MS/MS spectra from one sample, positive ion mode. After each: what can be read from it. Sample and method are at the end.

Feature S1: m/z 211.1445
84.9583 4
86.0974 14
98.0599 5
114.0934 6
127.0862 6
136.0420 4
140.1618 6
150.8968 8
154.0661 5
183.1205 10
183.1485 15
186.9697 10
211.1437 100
Best ion formula, uncertain: C11H19N2O2+. Observed at 120 s.

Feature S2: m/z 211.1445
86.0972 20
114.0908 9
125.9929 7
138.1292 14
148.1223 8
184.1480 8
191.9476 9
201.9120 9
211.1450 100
Best ion formula, uncertain: C11H19N2O2+. Observed at 121 s.

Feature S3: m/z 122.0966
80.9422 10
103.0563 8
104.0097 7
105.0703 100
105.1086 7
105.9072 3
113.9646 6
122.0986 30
The ion is C8H12N+. A better scan would help confirm this. Observed at 122 s.
Peak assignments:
- 105.0703 C8H9+ (NH3 lost)

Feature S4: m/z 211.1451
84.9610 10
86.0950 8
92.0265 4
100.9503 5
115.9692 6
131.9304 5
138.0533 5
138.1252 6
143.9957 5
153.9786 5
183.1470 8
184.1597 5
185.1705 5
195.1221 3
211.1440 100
The ion is C11H19N2O2+. A better scan would help confirm this. Observed at 125 s.

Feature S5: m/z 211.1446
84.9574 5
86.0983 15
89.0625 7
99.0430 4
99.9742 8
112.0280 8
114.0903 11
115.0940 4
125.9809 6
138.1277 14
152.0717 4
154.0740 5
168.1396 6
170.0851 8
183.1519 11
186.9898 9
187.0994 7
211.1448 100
Best ion formula, uncertain: C11H19N2O2+. Observed at 129 s.

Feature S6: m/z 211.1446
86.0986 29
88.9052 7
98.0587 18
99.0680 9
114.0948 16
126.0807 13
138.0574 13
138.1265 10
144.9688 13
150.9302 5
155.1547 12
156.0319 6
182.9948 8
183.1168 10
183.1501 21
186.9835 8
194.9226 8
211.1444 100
The ion is C11H19N2O2+. Observed at 130 s.

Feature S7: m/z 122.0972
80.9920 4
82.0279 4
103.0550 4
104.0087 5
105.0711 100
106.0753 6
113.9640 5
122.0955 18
The ion is C8H12N+. A better scan would help confirm this. Observed at 136 s.

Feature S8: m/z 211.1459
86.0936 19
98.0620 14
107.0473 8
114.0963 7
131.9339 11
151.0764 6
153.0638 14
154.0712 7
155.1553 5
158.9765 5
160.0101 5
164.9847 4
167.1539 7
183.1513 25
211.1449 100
Mass differences fit CO to 183.1513. Formula: undetermined. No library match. Observed at 141 s.

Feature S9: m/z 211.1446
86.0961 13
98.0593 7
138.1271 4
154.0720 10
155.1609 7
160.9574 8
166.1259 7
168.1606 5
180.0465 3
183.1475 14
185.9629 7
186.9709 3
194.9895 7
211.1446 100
Ion C11H19N2O2+, likely [M+H]+ of C11H18N2O2; structure open. Observed at 143 s.

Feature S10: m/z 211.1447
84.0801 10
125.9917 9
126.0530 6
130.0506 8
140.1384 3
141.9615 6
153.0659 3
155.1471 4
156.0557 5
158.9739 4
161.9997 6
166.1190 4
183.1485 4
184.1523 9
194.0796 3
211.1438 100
The ion is C11H19N2O2+. A better scan would help confirm this. Observed at 144 s.

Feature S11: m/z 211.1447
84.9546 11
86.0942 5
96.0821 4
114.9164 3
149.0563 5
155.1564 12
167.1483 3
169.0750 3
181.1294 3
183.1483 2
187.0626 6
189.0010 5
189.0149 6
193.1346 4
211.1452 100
The ion is C11H19N2O2+. A better scan would help confirm this. Observed at 145 s.

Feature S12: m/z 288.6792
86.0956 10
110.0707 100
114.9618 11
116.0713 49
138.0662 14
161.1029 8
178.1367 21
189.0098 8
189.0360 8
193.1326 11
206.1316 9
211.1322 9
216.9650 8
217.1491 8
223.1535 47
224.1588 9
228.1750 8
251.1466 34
Fragments with one fitting formula: 86.0956 C5H12N+. Formula: undetermined. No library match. Observed at 149 s.

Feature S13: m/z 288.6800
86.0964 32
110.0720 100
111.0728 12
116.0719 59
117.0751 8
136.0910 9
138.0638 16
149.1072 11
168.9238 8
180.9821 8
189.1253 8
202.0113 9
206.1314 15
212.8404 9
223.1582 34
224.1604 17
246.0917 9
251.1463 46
Fragments with one fitting formula: 86.0964 C5H12N+. Possible markers: 86.0964 (leucine or isoleucine immonium). Formula: undetermined. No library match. Observed at 150 s.

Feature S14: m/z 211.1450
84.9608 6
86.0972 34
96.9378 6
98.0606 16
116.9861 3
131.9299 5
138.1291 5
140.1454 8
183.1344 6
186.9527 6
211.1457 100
Fragments with one fitting formula: 98.0606 C5H8NO+, 86.0972 C5H12N+. Possible markers: 86.0972 (leucine or isoleucine immonium). Candidate ion formulas, none certain: C11H19N2O2+ (score 0.17, explains 34%). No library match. Observed at 151 s.

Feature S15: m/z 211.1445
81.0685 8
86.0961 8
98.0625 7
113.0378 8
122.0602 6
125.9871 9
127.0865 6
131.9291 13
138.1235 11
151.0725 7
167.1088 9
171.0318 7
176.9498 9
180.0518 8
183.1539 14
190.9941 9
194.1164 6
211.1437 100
Best ion formula, uncertain: C11H19N2O2+. Observed at 152 s.

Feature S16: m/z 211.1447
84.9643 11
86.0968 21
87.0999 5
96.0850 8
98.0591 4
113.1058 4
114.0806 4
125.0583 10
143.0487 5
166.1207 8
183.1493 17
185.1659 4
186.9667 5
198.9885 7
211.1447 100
Ion C11H19N2O2+, likely [M+H]+ of C11H18N2O2; structure open. Observed at 154 s.

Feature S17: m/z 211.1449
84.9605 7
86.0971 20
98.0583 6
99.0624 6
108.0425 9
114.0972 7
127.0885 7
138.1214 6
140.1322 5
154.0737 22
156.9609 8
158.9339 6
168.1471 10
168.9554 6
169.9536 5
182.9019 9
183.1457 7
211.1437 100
Ion C11H19N2O2+, likely [M+H]+ of C11H18N2O2; structure open. Observed at 155 s.

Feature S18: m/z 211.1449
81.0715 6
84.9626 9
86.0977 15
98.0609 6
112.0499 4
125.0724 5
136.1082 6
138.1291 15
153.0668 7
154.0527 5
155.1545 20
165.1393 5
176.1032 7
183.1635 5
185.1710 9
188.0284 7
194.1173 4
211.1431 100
Best ion formula, uncertain: C11H19N2O2+. Observed at 156 s.

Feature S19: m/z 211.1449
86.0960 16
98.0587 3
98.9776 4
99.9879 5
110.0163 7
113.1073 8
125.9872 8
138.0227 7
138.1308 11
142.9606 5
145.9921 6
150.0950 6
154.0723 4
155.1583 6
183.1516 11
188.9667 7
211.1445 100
Best ion formula, uncertain: C11H19N2O2+. Observed at 158 s.

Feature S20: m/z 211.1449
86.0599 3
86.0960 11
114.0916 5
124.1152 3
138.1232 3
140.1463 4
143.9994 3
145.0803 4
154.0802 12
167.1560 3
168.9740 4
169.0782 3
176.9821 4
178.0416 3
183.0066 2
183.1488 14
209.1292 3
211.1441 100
Best ion formula, uncertain: C11H19N2O2+. Observed at 159 s.

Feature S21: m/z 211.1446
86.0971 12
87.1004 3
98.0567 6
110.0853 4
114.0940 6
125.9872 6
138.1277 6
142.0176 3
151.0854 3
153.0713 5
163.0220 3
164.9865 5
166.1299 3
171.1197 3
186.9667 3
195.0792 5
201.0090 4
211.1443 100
Tentatively Cyclo(proline-leucine), CC(C)CC1NC(=O)C2CCCN2C1=O or a related isomer (C11H18N2O2, [M+H]+). Observed at 160 s.

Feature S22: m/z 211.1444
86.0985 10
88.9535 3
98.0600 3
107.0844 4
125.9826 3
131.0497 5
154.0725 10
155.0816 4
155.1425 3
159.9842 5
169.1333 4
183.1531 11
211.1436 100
Ion C11H19N2O2+, likely [M+H]+ of C11H18N2O2; structure open. Observed at 161 s.

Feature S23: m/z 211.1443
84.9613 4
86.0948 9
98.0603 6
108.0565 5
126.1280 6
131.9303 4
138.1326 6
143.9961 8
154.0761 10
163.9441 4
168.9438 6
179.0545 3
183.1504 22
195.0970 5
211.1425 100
Ion C11H19N2O2+, likely [M+H]+ of C11H18N2O2; structure open. Observed at 162 s.

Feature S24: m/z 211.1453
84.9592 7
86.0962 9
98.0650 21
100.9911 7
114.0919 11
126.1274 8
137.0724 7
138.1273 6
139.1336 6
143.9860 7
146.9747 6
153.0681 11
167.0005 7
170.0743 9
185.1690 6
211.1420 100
The ion is C11H19N2O2+. A better scan would help confirm this. Observed at 165 s.

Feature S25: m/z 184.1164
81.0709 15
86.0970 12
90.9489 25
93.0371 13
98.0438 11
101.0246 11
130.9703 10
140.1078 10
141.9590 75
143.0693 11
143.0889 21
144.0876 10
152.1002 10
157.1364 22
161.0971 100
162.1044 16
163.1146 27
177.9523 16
Best ion formula, uncertain: C10H18NS+. A better scan would help confirm this. Some main peaks are unassigned, so the spectrum may be mixed. Observed at 167 s.

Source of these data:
Source given for the study: Homo sapiens
MS platform: maXis
Study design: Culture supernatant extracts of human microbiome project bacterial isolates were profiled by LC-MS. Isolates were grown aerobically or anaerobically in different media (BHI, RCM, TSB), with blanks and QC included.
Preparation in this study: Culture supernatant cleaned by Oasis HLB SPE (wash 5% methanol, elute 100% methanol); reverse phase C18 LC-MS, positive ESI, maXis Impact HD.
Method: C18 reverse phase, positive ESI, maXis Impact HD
Strain: Klebsiella sp. OBRC7
Extract: SPE, 100% methanol elution
Medium: tryptic soy broth
Setting: aerobic
Material: culture supernatant
Title: HMP cultures full set
Tags: bacteria, cultures, gut
